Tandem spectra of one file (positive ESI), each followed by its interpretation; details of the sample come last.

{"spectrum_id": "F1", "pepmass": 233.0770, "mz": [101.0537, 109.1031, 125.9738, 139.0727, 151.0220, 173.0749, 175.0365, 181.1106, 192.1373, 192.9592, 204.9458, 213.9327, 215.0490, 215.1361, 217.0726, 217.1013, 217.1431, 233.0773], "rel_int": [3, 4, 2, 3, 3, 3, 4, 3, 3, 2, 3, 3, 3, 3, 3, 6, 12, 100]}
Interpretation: Best ion formula, uncertain: C11H14NaO4+. Another ion of the same compound would help confirm this. Eluted at 2.4 min.

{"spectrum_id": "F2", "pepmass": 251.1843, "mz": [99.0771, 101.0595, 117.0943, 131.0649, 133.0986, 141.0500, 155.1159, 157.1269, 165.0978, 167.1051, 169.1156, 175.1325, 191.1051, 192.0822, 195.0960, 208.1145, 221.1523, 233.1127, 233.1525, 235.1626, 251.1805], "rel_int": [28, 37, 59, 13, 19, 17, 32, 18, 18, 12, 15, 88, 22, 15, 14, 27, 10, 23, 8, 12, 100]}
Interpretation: Best ion formula, uncertain: C12H27O5+. Possibly formed in the source. Eluted at 4.2 min.

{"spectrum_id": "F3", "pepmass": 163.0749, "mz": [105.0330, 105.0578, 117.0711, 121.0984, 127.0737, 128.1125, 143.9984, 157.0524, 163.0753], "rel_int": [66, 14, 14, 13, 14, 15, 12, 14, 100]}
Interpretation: Ion C10H11O2+, likely [M+H]+ of C10H10O2; structure open. Eluted at 2.9 min.

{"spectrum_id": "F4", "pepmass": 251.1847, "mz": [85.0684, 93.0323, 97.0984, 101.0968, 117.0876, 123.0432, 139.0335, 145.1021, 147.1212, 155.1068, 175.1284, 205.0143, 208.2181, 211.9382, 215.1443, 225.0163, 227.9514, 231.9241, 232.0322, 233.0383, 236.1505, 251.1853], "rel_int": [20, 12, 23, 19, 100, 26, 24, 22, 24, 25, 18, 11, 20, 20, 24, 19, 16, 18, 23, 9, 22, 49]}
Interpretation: By mass alone: 101.0968 C6H13O+. No formula scored well. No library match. Eluted at 1.7 min.

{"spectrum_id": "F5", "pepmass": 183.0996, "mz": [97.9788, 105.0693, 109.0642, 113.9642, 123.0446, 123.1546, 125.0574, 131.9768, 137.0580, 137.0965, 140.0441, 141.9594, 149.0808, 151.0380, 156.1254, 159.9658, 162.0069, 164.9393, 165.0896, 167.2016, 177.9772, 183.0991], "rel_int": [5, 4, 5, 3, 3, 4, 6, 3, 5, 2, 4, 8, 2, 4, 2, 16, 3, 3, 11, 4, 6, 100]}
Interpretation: Mass differences fit H2O to 165.0896, C2H6O to 137.0580. By mass alone: 140.0441 C5H6N3O2+, 123.0446 C7H7O2+, 105.0693 C8H9+. No formula scored well. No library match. Eluted at 3.2 min.

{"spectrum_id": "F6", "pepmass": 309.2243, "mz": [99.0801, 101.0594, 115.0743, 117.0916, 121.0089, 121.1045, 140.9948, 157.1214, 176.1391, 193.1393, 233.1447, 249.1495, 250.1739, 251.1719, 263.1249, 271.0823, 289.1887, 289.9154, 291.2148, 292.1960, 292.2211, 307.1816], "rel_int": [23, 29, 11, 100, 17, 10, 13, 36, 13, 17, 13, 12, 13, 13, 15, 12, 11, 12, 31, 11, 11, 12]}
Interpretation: Mass differences fit H2O to 291.2148. No formula scored well. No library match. Eluted at 1.9 min.

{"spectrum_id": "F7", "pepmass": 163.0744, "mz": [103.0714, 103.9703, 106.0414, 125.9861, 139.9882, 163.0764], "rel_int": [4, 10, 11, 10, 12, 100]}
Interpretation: Best ion formula, uncertain: C10H11O2+. Possibly formed in the source. Eluted at 1.8 min.

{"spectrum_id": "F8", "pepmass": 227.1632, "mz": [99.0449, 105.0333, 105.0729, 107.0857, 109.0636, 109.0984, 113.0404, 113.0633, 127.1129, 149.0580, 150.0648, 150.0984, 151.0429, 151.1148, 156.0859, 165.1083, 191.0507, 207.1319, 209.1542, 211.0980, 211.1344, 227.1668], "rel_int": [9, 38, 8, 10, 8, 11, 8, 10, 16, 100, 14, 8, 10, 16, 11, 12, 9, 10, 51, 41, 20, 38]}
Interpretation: Best ion formula, uncertain: C13H23O3+. Much of the strong signal is not assigned to this ion. Eluted at 1.8 min.

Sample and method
MS platform: maXis
Run type: blank
Study: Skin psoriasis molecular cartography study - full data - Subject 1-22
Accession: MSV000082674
